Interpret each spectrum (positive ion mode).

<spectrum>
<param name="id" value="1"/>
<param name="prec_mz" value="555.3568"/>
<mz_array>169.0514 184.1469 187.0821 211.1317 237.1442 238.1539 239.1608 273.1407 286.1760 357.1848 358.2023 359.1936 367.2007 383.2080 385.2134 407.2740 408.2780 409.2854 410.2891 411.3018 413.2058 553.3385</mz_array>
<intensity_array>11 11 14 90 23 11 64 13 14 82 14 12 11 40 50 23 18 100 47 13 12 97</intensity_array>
<annotation>"C8H9O4+" "" "" "" "C12H22NaO3+" "" "C12H24NaO3+" "" "" "C16H30NaO7+" "" "" "" "C18H32NaO7+" "" "C22H40NaO5+" "" "" "" "" "" ""</annotation>
</spectrum>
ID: The ion is C28H52NaO9+. A better scan would help confirm this. Elutes at 5.6 min.

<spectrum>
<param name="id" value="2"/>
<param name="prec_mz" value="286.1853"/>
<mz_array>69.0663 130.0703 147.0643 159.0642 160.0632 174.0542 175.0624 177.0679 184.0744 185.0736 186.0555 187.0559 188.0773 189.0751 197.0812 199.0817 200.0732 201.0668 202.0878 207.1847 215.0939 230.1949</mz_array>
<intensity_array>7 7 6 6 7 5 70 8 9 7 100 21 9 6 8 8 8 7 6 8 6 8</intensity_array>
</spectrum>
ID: Likely calcium adduct ion: CaC15H29NNa+. A better scan would help confirm this. Elutes at 5.6 min.

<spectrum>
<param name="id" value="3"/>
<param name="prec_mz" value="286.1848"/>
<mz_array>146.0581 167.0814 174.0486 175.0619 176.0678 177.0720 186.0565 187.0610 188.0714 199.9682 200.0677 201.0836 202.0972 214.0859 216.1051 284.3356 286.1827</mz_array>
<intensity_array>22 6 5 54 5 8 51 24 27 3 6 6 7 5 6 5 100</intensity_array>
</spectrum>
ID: Likely calcium adduct ion: CaC15H29NNa+. Elutes at 5.8 min.

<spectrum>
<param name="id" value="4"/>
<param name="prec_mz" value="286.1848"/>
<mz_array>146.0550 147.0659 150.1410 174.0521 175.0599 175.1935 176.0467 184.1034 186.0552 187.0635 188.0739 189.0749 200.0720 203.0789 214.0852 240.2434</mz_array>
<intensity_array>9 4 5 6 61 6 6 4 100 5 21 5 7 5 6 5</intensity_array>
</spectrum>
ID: Likely calcium adduct ion: CaC15H29NNa+. Elutes at 5.7 min.

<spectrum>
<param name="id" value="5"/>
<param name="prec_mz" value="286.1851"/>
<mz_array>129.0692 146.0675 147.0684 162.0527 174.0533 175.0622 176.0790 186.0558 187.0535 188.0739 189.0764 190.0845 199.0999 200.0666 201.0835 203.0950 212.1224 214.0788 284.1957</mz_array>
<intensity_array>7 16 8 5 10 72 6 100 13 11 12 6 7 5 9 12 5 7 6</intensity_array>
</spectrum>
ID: Likely calcium adduct ion: CaC15H29NNa+. A better scan would help confirm this. Elutes at 5.6 min.

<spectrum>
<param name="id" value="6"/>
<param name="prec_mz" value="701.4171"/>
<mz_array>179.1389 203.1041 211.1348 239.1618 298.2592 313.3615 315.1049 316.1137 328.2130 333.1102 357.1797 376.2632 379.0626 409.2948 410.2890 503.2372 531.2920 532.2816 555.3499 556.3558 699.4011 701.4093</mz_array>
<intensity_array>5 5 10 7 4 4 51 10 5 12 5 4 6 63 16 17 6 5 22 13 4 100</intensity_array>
<annotation>"C10H20NaO+" "C11H16NaO2+" "C12H19O3+" "" "" "" "" "" "" "" "" "" "" "" "" "" "" "" "C28H52NaO9+" "" "" "C34H62NaO13+ (precursor)"</annotation>
</spectrum>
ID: C34H62NaO13+; most likely C34H62O13 as [M+Na]+. No structure assigned. Elutes at 5.4 min.
Possible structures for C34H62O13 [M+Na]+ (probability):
CCCCCCCCCC(CC(=O)O)OC(=O)CC(CCCCCCC)OC1OC(C)C(O)C(O)C1OC1OC(C)C(O)C(O)C1O: 0.30
other: 0.70

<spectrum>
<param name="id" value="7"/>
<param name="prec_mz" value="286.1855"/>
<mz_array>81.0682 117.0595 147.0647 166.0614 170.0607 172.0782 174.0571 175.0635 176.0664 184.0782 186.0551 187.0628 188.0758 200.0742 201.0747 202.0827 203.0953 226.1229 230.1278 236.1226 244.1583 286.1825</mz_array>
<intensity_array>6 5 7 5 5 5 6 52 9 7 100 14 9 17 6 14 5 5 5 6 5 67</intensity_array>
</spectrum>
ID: Likely calcium adduct ion: CaC15H29NNa+. Elutes at 5.5 min.

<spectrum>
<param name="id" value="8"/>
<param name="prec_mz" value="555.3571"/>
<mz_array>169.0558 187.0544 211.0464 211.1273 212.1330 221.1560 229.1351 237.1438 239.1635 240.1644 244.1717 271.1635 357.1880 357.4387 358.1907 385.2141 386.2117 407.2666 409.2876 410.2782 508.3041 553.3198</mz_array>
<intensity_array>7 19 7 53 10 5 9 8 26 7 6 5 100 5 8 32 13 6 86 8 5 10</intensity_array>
<annotation>"" "" "C6H11O8+" "" "" "C14H21O2+" "" "C12H22NaO3+" "" "" "" "" "" "" "" "" "" "C20H39O8+" "C22H42NaO5+" "" "" ""</annotation>
</spectrum>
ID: Tentatively CCCCCCCCCC(CC(=O)O)OC(=O)CC(CCCCCCC)OC1OC(C)C(O)C(O)C1O or a related isomer (C28H52O9, [M+Na]+). Class: Fatty Acyls. Elutes at 5.7 min.
Possible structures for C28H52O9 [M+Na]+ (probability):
CCCCCCCCCC(CC(=O)O)OC(=O)CC(CCCCCCC)OC1OC(C)C(O)C(O)C1O: 0.41
CCCCCCCCCC(CC(=O)OC(CCCCCCC)CC(=O)O)OC1OC(C)C(O)C(O)C1O: 0.14
other: 0.45

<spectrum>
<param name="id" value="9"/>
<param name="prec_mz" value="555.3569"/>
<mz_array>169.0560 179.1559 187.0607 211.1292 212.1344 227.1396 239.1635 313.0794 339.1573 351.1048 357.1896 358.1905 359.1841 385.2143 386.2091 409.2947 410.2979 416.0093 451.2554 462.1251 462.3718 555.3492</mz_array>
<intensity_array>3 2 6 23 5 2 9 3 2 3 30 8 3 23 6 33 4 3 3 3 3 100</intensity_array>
<annotation>"" "" "C8H11O5+" "C10H20NaO3+" "" "" "" "" "" "" "" "" "" "" "" "" "" "" "" "" "" "C28H52NaO9+ (precursor)"</annotation>
</spectrum>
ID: Tentatively CCCCCCCCCC(CC(=O)O)OC(=O)CC(CCCCCCC)OC1OC(C)C(O)C(O)C1O or a related isomer (C28H52O9, [M+Na]+). Class: Fatty Acyls. Elutes at 5.7 min.
Possible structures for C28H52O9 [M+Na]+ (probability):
CCCCCCCCCC(CC(=O)O)OC(=O)CC(CCCCCCC)OC1OC(C)C(O)C(O)C1O: 0.41
CCCCCCCCCC(CC(=O)OC(CCCCCCC)CC(=O)O)OC1OC(C)C(O)C(O)C1O: 0.14
other: 0.45

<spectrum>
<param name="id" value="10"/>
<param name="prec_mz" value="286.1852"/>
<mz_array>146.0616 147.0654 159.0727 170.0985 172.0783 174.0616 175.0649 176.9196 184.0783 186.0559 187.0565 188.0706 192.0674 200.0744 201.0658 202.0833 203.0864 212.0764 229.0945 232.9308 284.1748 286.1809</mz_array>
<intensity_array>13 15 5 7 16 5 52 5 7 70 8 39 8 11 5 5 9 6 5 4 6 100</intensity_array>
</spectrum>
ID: Likely calcium adduct ion: CaC17H28N+. Elutes at 5.5 min.

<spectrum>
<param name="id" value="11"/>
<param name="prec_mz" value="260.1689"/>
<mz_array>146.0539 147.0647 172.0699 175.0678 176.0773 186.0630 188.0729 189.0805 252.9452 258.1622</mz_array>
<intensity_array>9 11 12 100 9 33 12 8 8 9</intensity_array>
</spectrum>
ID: Likely calcium adduct ion: CaC15H26N+. A better scan would help confirm this. Elutes at 5.5 min.

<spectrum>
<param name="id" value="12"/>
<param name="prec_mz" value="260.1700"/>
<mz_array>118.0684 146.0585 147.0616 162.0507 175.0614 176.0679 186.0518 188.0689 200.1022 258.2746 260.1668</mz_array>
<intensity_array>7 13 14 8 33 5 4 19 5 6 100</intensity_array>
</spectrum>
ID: Likely calcium adduct ion: CaC15H26N+. A better scan would help confirm this. Elutes at 5.6 min.

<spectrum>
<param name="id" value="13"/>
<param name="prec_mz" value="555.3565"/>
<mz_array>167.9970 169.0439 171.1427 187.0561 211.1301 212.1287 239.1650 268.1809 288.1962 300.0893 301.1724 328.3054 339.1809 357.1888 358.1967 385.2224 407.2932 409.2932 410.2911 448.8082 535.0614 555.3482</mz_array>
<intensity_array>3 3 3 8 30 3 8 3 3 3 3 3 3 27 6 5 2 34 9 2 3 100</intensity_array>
<annotation>"" "" "" "" "C10H20NaO3+" "" "C14H23O3+" "" "" "" "" "" "C16H28NaO6+" "" "" "" "" "C22H42NaO5+" "" "" "" "C28H52NaO9+ (precursor)"</annotation>
</spectrum>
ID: Tentatively CCCCCCCCCC(CC(=O)O)OC(=O)CC(CCCCCCC)OC1OC(C)C(O)C(O)C1O or a related isomer (C28H52O9, [M+Na]+). Elutes at 5.7 min.
Possible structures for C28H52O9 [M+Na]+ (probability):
CCCCCCCCCC(CC(=O)O)OC(=O)CC(CCCCCCC)OC1OC(C)C(O)C(O)C1O: 0.40
CCCCCCCCCC(CC(=O)OC(CCCCCCC)CC(=O)O)OC1OC(C)C(O)C(O)C1O: 0.15
other: 0.45

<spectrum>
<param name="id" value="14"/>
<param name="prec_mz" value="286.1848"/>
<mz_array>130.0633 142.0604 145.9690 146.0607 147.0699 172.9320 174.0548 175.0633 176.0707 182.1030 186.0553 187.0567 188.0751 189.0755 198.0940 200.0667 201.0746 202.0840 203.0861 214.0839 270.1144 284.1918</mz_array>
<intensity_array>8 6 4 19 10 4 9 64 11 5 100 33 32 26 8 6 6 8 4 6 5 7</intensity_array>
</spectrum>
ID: Likely calcium adduct ion: CaC17H28N+. Elutes at 5.4 min.

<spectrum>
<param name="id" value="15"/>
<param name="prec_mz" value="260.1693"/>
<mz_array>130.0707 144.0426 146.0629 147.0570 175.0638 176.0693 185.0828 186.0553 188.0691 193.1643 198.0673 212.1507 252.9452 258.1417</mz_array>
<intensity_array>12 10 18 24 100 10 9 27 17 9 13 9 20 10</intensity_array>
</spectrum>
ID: Likely calcium adduct ion: CaC15H26N+. A better scan would help confirm this. Elutes at 5.3 min.

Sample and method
Organism: Pseudomonas aeruginosa
Mass spectrometer: microTOF LC
Strain: PA14
Genotype: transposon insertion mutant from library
Extract: ethyl acetate/methanol
Project: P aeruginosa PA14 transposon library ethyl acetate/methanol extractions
